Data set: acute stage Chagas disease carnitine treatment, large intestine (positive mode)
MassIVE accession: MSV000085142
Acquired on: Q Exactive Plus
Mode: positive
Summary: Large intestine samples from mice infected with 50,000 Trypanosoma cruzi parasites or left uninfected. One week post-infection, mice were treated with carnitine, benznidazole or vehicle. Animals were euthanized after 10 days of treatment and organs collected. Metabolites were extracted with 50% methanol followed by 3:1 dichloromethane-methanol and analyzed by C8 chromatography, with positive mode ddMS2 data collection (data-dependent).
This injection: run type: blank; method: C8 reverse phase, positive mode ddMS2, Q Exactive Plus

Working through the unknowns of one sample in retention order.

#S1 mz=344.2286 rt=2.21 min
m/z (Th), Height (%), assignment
55.0550, 8, C4H7+
67.0548, 13, C5H7+
69.0705, 8, C5H9+
70.0658, 8, 
79.0547, 10, C6H7+
81.0703, 14, C6H9+
84.0812, 10, 
89.0601, 100, C4H9O2+
91.0546, 14, C7H7+
93.0703, 15, C7H9+
95.0858, 13, C7H11+
105.0700, 10, C8H9+
107.0855, 9, C8H11+
119.0854, 9, C9H11+
121.1014, 8, 
131.0855, 10, C10H11+
133.0859, 55, C6H13O3+
133.1007, 10, C10H13+
135.1168, 8, C10H15+
177.1118, 18, C8H17O4+
327.2005, 59, 
328.2046, 8, 
Call: [M+NH4]+ of C14H30O8; best candidate, uncertain: heptaethylene glycol, OCCOCCOCCOCCOCCOCCOCCO. This scan alone may not settle the call. Estimated probability 0.52.
Chance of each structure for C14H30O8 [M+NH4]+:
heptaethylene glycol, OCCOCCOCCOCCOCCOCCOCCO, p=52%
something else, p=48%

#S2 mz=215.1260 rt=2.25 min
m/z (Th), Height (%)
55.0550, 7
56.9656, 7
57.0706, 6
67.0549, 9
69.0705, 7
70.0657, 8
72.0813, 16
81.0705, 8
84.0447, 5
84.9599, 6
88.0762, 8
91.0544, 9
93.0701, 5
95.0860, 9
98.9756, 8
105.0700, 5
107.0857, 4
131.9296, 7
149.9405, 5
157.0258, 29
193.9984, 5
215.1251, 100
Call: By mass alone: 107.0857 C8H11+, 72.0813 C4H10N+, 70.0657 C4H8N+.

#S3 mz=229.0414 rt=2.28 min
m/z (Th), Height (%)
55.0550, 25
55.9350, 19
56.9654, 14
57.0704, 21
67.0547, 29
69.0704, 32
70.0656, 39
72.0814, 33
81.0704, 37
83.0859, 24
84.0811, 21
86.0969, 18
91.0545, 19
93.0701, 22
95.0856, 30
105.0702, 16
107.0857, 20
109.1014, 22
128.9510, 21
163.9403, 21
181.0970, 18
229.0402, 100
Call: By mass alone: 91.0545 C7H7+, 70.0656 C4H8N+. Formula candidates: C7H14KN2O2S+ (63% of fragment height).

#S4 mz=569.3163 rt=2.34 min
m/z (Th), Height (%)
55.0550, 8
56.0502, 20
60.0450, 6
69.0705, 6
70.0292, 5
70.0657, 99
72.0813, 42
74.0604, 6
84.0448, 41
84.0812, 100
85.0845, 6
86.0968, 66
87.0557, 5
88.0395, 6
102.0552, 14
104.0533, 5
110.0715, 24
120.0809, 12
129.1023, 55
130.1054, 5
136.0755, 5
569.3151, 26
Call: By mass alone: 129.1023 C6H13N2O+, 120.0809 C8H10N+, 110.0715 C5H8N3+, 102.0552 C4H8NO2+, 88.0395 C3H6NO2+, 87.0557 C3H7N2O+, 86.0968 C5H12N+, 84.0812 C5H10N+, 84.0448 C4H6NO+, 74.0604 C3H8NO+, 72.0813 C4H10N+, 70.0657 C4H8N+, 69.0705 C5H9+, 60.0450 C2H6NO+. Formula candidates: C39H41N2O2+ (76% of fragment height); C31H45N4O4S+ (84% of fragment height).

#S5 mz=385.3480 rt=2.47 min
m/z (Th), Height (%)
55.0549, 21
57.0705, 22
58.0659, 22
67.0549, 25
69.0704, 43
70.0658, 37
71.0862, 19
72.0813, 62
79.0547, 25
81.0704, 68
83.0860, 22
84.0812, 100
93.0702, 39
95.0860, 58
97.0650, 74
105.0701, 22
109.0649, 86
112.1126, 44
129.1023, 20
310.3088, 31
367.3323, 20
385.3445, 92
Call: By mass alone: 129.1023 C6H13N2O+, 112.1126 C7H14N+, 109.0649 C7H9O+, 105.0701 C8H9+, 97.0650 C6H9O+, 95.0860 C7H11+, 93.0702 C7H9+, 84.0812 C5H10N+, 83.0860 C6H11+, 81.0704 C6H9+, 79.0547 C6H7+, 72.0813 C4H10N+, 71.0862 C5H11+, 69.0704 C5H9+.

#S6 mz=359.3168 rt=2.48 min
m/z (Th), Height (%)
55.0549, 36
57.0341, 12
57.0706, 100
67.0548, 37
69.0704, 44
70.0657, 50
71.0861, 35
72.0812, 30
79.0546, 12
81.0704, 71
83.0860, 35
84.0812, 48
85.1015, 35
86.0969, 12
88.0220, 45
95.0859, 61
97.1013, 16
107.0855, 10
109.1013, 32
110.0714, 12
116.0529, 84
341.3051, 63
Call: By mass alone: 110.0714 C5H8N3+, 109.1013 C8H13+, 107.0855 C8H11+, 97.1013 C7H13+, 95.0859 C7H11+, 86.0969 C5H12N+, 85.1015 C6H13+, 84.0812 C5H10N+, 83.0860 C6H11+, 81.0704 C6H9+, 79.0546 C6H7+, 72.0812 C4H10N+, 71.0861 C5H11+, 70.0657 C4H8N+, 69.0704 C5H9+, 67.0548 C5H7+.

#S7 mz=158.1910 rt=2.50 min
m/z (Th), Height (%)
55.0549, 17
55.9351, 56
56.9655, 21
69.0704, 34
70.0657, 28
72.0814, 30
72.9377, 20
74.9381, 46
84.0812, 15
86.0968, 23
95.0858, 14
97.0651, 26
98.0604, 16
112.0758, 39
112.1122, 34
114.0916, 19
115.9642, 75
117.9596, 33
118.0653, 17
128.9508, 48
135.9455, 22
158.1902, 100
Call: Best ion formula, uncertain: C10H24N+. This spectrum alone may not be enough to confirm it. Some main peaks are unassigned, so the spectrum may be mixed.

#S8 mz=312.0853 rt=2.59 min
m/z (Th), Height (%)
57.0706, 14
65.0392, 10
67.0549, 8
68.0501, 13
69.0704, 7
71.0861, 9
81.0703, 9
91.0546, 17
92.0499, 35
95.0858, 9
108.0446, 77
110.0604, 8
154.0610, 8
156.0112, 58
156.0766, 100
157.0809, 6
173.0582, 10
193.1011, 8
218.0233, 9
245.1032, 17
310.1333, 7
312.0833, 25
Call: By mass alone: 110.0604 C6H8NO+, 108.0446 C6H6NO+, 95.0858 C7H11+, 92.0499 C6H6N+, 91.0546 C7H7+, 81.0703 C6H9+, 71.0861 C5H11+, 69.0704 C5H9+, 68.0501 C4H6N+, 65.0392 C5H5+.

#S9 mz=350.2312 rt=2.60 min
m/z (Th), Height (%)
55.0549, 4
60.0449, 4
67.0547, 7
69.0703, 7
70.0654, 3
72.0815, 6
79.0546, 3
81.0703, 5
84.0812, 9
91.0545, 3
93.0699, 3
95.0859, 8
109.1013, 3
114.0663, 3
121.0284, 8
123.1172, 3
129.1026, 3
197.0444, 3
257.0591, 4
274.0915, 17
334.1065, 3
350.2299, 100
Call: By mass alone: 129.1026 C6H13N2O+, 123.1172 C9H15+, 121.0284 C7H5O2+, 114.0663 C4H8N3O+, 109.1013 C8H13+, 95.0859 C7H11+, 93.0699 C7H9+, 91.0545 C7H7+, 84.0812 C5H10N+, 81.0703 C6H9+, 79.0546 C6H7+, 70.0654 C4H8N+, 69.0703 C5H9+, 67.0547 C5H7+, 60.0449 C2H6NO+.

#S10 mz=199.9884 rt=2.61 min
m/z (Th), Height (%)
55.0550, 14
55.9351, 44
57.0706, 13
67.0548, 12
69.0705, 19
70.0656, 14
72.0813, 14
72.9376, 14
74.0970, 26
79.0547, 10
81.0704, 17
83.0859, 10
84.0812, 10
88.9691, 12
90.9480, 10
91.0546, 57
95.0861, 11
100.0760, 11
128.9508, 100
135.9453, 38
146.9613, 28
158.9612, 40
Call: Reads as iron adduct ion (FeC5H8N2O3+). Estimated probability 0.96.

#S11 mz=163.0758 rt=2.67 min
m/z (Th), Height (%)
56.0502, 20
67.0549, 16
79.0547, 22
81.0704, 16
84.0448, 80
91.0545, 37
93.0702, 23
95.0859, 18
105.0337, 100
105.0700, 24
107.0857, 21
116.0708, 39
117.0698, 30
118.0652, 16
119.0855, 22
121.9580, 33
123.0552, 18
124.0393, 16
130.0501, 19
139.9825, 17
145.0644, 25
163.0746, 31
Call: Precursor loses H2O to 145.0644, CO2 to 119.0855, CH2O2 to 117.0698. By mass alone: 123.0552 C6H7N2O+, 119.0855 C9H11+, 118.0652 C8H8N+, 117.0698 C9H9+, 107.0857 C8H11+, 105.0700 C8H9+, 93.0702 C7H9+, 91.0545 C7H7+, 81.0704 C6H9+, 79.0547 C6H7+, 67.0549 C5H7+.

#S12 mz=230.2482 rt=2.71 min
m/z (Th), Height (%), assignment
55.0550, 3, C4H7+
57.0706, 13, C4H9+
58.0658, 4, C3H8N+
62.0607, 9, C2H8NO+
67.0550, 2, C5H7+
69.0703, 2, C5H9+
70.0656, 2, C4H8N+
71.0861, 5, C5H11+
72.0813, 4, C4H10N+
78.0375, 2, 
81.0705, 3, C6H9+
83.0859, 1, C6H11+
84.0810, 1, C5H10N+
85.1016, 2, C6H13+
86.0967, 2, C5H12N+
91.0545, 2, 
95.0860, 2, C7H11+
105.0701, 1, 
109.1013, 2, C8H13+
181.0972, 2, 
212.2372, 6, C14H30N+ loss of H2O
230.2475, 100, C14H32NO+ (precursor)
Call: C14H32NO+; most likely C14H31NO as [M+H]+. No structure assigned. Estimated probability 0.82.

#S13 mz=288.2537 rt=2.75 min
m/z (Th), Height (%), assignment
56.0501, 6, C3H6N+
57.0706, 17, C4H9+
58.0657, 6, C3H8N+
67.0547, 7, C5H7+
69.0340, 6, C4H5O+
69.0704, 8, C5H9+
70.0657, 17, C4H8N+
71.0860, 10, C5H11+
73.0290, 19, C3H5O2+
81.0704, 9, C6H9+
88.0761, 29, C4H10NO+
95.0857, 6, C7H11+
102.0553, 19, C4H8NO2+
105.0702, 8, C8H9+
106.0867, 16, C4H12NO2+
113.0599, 26, C6H9O2+
116.0707, 64, C5H10NO2+
131.0856, 6, C10H11+
193.9984, 16, 
242.2473, 14, 
267.0578, 12, 
288.2526, 100, C16H34NO3+ (precursor)
Call: C16H34NO3+; most likely C16H33NO3 as [M+H]+. No structure assigned. Estimated probability 0.83.
Chance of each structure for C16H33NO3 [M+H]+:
2-(dodecylamino)-3-hydroxybutanoic acid, CCCCCCCCCCCCNC(C(=O)O)C(C)O, p=30%
CCCCCCCCCCCCCNC(CO)C(=O)O, p=7%
something else, p=63%

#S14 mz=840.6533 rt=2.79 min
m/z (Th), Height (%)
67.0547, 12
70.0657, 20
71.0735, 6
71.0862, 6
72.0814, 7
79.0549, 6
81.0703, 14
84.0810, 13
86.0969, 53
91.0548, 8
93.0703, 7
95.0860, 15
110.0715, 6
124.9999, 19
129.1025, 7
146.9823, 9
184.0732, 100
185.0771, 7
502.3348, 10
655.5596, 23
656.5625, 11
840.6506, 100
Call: By mass alone: 129.1025 C6H13N2O+, 110.0715 C5H8N3+, 95.0860 C7H11+, 93.0703 C7H9+, 91.0548 C7H7+, 86.0969 C5H12N+, 84.0810 C5H10N+, 81.0703 C6H9+, 79.0549 C6H7+, 72.0814 C4H10N+, 71.0862 C5H11+, 70.0657 C4H8N+, 67.0547 C5H7+.

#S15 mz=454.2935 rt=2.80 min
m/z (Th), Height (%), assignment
55.0549, 14, C4H7+
57.0706, 33, C4H9+
62.0606, 16, C2H8NO+
67.0547, 15, C5H7+
69.0705, 19, C5H9+
71.0862, 23, C5H11+
72.0811, 9, C4H10N+
81.0702, 19, C6H9+
83.0859, 15, C6H11+
84.0812, 23, C5H10N+
85.1015, 11, C6H13+
86.0968, 9, C5H12N+
95.0858, 24, C7H11+
98.9843, 10, H4O4P+
109.1013, 10, C8H13+
112.1122, 36, C7H14N+
129.1385, 19, 
282.2784, 26, 
310.3109, 9, C20H40NO+
311.2561, 12, 
313.2731, 100, 
314.2741, 17, 
Call: The ion is C21H45NO7P+. Likely class: Glycerophospholipids. Estimated probability 0.99.
